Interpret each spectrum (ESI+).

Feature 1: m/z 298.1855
73.0858(50)
76.9111(50)
82.0712(52)
87.0442(1000) C4H7O2+
89.0600(70) C4H9O2+
112.0874(55)
116.1237(60)
132.1112(58)
146.9270(65)
175.0965(101)
199.8724(60)
279.1837(52)
Annotation: Likely formula C12H24O7 ([M+NH4]+, ion C12H28NO7+). This scan alone may not settle the call. RT = 72 s.
Structure candidates for C12H24O7 [M+NH4]+, most likely first: CCOC(=O)COCCOCCOCCOCCO (0.43); none of these (0.57)

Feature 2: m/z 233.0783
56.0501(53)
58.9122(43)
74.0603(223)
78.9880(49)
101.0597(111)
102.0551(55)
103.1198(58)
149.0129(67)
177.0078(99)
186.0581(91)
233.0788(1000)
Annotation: Ion formula C11H14NaO4+; adduct and structure open. Another ion of the same compound would help confirm this. RT = 82 s

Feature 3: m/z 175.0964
59.0497(52) C3H7O+
60.0562(79)
70.0656(84)
71.0493(39)
73.0164(33)
87.0443(1000) C4H7O2+ (loss of C4H8O2)
116.0707(48)
146.0604(315)
146.0712(46)
147.0637(56)
151.9375(62)
156.1014(44)
Annotation: Likely formula C8H14O4 ([M+H]+, ion C8H15O4+). RT = 68 s.
Structure candidates for C8H14O4 [M+H]+, most likely first: Fructone, CCOC(=O)CC1(C)OCCO1 (0.24); propyl 1,4-dioxane-2-carboxylate, CCCOC(=O)C1COCCO1 (0.05); none of these (0.71)

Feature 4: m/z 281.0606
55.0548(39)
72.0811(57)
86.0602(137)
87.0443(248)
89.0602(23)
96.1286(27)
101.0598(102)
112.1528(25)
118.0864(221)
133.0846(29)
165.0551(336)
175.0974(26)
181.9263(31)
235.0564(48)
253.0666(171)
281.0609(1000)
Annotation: Precursor loses CO to 253.0666, CH2O2 to 235.0564. Low-mass fragments fit 101.0598 C5H9O2+, 89.0602 C4H9O2+, 87.0443 C4H7O2+, 86.0602 C4H8NO+, 72.0811 C4H10N+, 55.0548 C4H7+. No confident formula. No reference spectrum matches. RT = 73 s

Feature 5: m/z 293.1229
59.0496(34)
66.9141(19)
73.0286(29)
87.0442(282) C4H7O2+
89.0598(45) C4H9O2+
99.0439(23)
103.0390(1000) C4H7O3+
103.0752(25)
109.8698(22)
115.0388(23)
147.0654(111) C6H11O4+
163.0964(28)
191.0906(29)
287.8259(24)
Annotation: Tentatively 1,4,7,10,13,16-hexaoxacyclooctadecane-2,6-dione, O=C1COCC(=O)OCCOCCOCCOCCO1 or a related isomer (C12H20O8, [M+H]+). Class: Carboxylic acids and derivatives. RT = 87 s.
Structure candidates for C12H20O8 [M+H]+, most likely first: 1,4,7,10,13,16-hexaoxacyclooctadecane-2,11-dione, O=C1COCCOCCOC(=O)COCCOCCO1 (0.16); 1,4,7,10,13,16-hexaoxacyclooctadecane-2,6-dione, O=C1COCC(=O)OCCOCCOCCOCCO1 (0.14); 1,4,7,10,13,16-hexaoxacyclooctadecane-2,9-dione, O=C1COCCOCC(=O)OCCOCCOCCO1 (0.05); none of these (0.65)

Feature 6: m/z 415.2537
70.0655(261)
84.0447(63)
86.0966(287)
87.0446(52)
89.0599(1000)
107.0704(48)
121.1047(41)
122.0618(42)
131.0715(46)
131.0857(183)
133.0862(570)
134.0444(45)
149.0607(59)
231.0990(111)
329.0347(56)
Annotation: Low-mass fragments fit 131.0857 C10H11+, 89.0599 C4H9O2+, 87.0446 C4H7O2+, 86.0966 C5H12N+, 84.0447 C4H6NO+, 70.0655 C4H8N+. Often a marker: 89.0599 (polyethylene glycol unit), 86.0966 (leucine or isoleucine immonium), 70.0655 (proline immonium); isomers are possible. No confident formula. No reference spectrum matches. RT = 77 s

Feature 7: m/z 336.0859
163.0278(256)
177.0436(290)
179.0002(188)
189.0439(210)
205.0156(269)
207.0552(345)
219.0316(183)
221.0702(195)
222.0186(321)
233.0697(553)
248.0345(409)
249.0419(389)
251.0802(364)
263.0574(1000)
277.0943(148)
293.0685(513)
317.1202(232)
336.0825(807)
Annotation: Reads as metal adduct ion. RT = 101 s

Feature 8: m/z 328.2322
87.0442(52) C4H7O2+
89.0597(1000) C4H9O2+
90.0631(22)
103.0389(99) C4H7O3+
107.0702(28)
133.0859(683)
151.0962(17)
177.1123(204)
195.1229(47) C8H19O5+
235.1175(18)
239.1492(42) C10H23O6+ (loss of C4H11NO)
283.1749(621) C12H27O7+ (loss of C2H7N)
284.1781(38)
293.1210(32)
328.2321(29) precursor
Annotation: [M+NH4]+ of C14H30O7; best candidate, uncertain: CCOCCOCCOCCOCCOCCOCCO. RT = 91 s.
Structure candidates for C14H30O7 [M+NH4]+, most likely first: CCOCCOCCOCCOCCOCCOCCO (0.62); none of these (0.38)

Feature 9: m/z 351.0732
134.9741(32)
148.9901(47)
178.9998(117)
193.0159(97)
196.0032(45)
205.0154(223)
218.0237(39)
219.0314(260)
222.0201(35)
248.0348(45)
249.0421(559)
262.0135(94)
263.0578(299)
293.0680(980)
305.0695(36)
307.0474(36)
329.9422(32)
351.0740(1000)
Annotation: Probably not a sample metabolite as such: iron adduct ion, FeC12H23O8+. RT = 105 s

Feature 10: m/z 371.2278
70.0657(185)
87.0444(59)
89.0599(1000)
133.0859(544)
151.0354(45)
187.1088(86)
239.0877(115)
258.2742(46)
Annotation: Low-mass fragments fit 89.0599 C4H9O2+, 87.0444 C4H7O2+, 70.0657 C4H8N+. Often a marker: 89.0599 (polyethylene glycol unit), 70.0657 (proline immonium); isomers are possible. No confident formula. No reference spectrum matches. RT = 65 s

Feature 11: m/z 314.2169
59.0497(14)
87.0442(1000) C4H7O2+
89.0597(83) C4H9O2+
131.0705(216) C6H11O3+
133.0860(37)
151.0967(13)
163.0967(11)
195.1235(14)
207.1235(24)
219.1232(327) C10H19O5+ (loss of C3H13NO2)
220.1275(12)
237.1335(126) C10H21O6+ (loss of C3H11NO)
Annotation: Best ion formula, uncertain: C13H32NO7+. The call may need more than this one scan. RT = 71 s.
Structure candidates for C13H28O7 [M+NH4]+, most likely first: hexaethylene glycol monomethyl ether, COCCOCCOCCOCCOCCOCCO (0.21); OCCCOCCOCCOCCOCCOCCO (0.04); none of these (0.75)

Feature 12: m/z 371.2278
74.0969(266)
87.0442(39)
89.0598(1000) C4H9O2+
133.0861(418)
177.1124(50)
180.7816(34)
207.9990(34)
294.7230(35)
Annotation: [M+H]+ of C16H34O9; best candidate, uncertain: Octaethylene glycol, OCCOCCOCCOCCOCCOCCOCCOCCO. Class: Organooxygen compounds. RT = 108 s.
Structure candidates for C16H34O9 [M+H]+, most likely first: Octaethylene glycol, OCCOCCOCCOCCOCCOCCOCCOCCO (0.63); none of these (0.37)

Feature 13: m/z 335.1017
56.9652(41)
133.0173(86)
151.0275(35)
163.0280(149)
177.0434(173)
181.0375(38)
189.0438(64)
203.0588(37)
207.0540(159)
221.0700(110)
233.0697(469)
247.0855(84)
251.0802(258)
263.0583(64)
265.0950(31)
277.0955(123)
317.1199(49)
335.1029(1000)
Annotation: Reads as metal adduct ion. RT = 103 s

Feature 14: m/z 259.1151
84.0810(15)
88.0396(9)
106.9587(6)
144.0805(13)
187.0580(355) C6H12NaO5+ (loss of C4H8O)
188.0619(10)
232.0734(10)
235.9512(7)
259.1154(1000) precursor
Annotation: Best ion formula, uncertain: C10H20NaO6+. Another ion of the same compound would help confirm this. RT = 68 s

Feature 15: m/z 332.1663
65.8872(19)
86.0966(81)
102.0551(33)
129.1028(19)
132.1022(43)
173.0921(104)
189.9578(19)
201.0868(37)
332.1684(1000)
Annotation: Best ion formula, uncertain: C13H27NNaO7+. Another ion of the same compound would help confirm this. RT = 67 s

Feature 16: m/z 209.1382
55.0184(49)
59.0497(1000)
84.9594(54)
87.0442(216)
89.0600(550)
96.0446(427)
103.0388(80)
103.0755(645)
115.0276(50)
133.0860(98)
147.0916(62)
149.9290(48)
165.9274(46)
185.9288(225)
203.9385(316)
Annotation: Candidate ion formulas, none certain: C9H21O5+ (score 0.83, explains 58%). The first would be C9H20O5 as [M+H]+. Assuming C9H21O5+: fragments: 103.0755 C5H11O2+, 103.0388 C4H7O3+, 89.0600 C4H9O2+, 87.0442 C4H7O2+, 59.0497 C3H7O+, 55.0184 C3H3O+. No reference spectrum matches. RT = 73 s

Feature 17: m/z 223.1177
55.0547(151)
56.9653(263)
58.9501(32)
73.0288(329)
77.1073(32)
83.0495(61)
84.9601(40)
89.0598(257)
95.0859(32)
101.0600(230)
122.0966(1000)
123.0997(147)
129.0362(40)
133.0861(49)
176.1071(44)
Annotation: Best ion formula, uncertain: C9H19O6+. RT = 65 s

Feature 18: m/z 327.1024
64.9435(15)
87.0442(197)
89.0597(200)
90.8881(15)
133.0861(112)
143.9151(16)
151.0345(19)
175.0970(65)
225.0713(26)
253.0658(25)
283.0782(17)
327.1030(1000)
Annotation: Candidate ion formulas, none certain: C19H16FO4+ (score 0.51, explains 74%). The first would be C19H15FO4 as [M+H]+. Assuming C19H16FO4+: main product ions: 225.0713 C15H10FO+, 87.0442 C4H7O2+. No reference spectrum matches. RT = 71 s

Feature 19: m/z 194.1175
50.9566(9)
55.0365(10)
58.0657(228) C3H8N+
72.9374(15)
89.0599(128)
93.0698(13)
107.0488(17)
113.9636(21)
131.9744(22)
133.0860(17)
135.0442(689) C8H7O2+ (loss of C3H9N)
138.0666(21)
149.0602(16)
170.9142(121)
188.9247(358)
190.1915(14)
194.1178(1000) precursor
Annotation: Likely formula C11H16NO2 ([M]+, ion C11H16NO2+). RT = 75 s.
Structure candidates for C11H16NO2 [M]+, most likely first: (4-carboxyphenyl)methyl-trimethylazanium, C[N+](C)(C)Cc1ccc(C(=O)O)cc1 (0.50); (3-carboxyphenyl)methyl-trimethylazanium, C[N+](C)(C)Cc1cccc(C(=O)O)c1 (0.03); none of these (0.47)

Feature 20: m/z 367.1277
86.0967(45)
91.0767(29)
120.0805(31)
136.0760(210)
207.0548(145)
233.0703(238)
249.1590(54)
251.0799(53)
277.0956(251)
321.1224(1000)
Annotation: Precursor loses CH2O2 to 321.1224. Candidate ion formulas, none certain: C20H19N2O5+ (score 0.84, explains 90%). The first would be C20H18N2O5 as [M+H]+. Assuming C20H19N2O5+: fragment formulas: 321.1224 C19H17N2O3+, 233.0703 C15H9N2O+, 207.0548 C13H7N2O+, 136.0760 C8H10NO+. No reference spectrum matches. RT = 98 s

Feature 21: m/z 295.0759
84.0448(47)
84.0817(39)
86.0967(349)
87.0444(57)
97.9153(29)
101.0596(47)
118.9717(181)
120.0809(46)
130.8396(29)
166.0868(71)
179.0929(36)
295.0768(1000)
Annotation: Low-mass fragments fit 166.0868 C9H12NO2+, 120.0809 C8H10N+, 101.0596 C5H9O2+, 87.0444 C4H7O2+, 86.0967 C5H12N+, 84.0448 C4H6NO+. Often a marker: 86.0967 (leucine or isoleucine immonium); isomers are possible. No confident formula. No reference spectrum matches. RT = 70 s

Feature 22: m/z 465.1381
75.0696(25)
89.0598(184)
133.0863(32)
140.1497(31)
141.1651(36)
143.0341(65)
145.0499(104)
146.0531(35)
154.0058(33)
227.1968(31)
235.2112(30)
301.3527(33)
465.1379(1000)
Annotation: Low-mass fragments fit 145.0499 C6H9O4+, 143.0341 C6H7O4+, 89.0598 C4H9O2+. Often a marker: 89.0598 (polyethylene glycol unit); isomers are possible. No confident formula. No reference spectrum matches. RT = 96 s

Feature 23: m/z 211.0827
83.0606(16) C4H7N2+
85.0397(18) C3H5N2O+
110.0708(8)
120.8736(9)
126.0663(132) C5H8N3O+ (loss of C3H3NO2)
138.1031(9)
141.1026(19)
153.0535(11)
154.0612(293) C6H8N3O2+ (loss of C2H3NO)
169.0972(9)
184.9314(9)
186.9652(10)
187.9164(15)
188.9244(43)
193.9303(40)
196.0596(19)
205.9279(11)
211.0828(1000) precursor
Annotation: Likely 1,3,7-trimethyluric acid, Cn1c(=O)c2c(nc(O)n2C)n(C)c1=O (C8H10N4O3, [M+H]+). Class: Imidazopyrimidines. RT = 66 s.
Structure candidates for C8H10N4O3 [M+H]+, most likely first: 1,3,7-trimethyluric acid, Cn1c(=O)c2c(nc(O)n2C)n(C)c1=O (0.81); 1,7,9-trimethyl-3H-purine-2,6,8-trione, Cn1c(=O)[nH]c2c(c1=O)n(C)c(=O)n2C (0.04); none of these (0.15)

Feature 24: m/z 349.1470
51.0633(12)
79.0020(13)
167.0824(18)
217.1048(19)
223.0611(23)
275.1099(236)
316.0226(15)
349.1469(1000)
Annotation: Candidate ion formulas, none certain: C13H26NaO9+ (score 0.13, explains 62%). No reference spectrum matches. RT = 61 s

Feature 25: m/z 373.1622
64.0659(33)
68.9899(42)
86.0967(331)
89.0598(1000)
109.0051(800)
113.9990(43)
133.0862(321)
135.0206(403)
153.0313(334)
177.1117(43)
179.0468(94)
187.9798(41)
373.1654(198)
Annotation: Low-mass fragments fit 89.0598 C4H9O2+, 86.0967 C5H12N+. Often a marker: 89.0598 (polyethylene glycol unit), 86.0967 (leucine or isoleucine immonium); isomers are possible. No confident formula. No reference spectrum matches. RT = 75 s

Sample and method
Source: Homo sapiens
MS platform: Q Exactive
Preparation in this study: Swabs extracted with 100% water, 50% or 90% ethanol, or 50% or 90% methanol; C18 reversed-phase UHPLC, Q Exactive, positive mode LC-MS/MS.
Method: C18 RP-UHPLC Q Exactive positive
Swab type: S1
Material: feces
Extract: 50% ethanol
Project: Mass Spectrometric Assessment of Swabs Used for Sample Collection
Tags: Swab, metabolomics, GNPS, feces
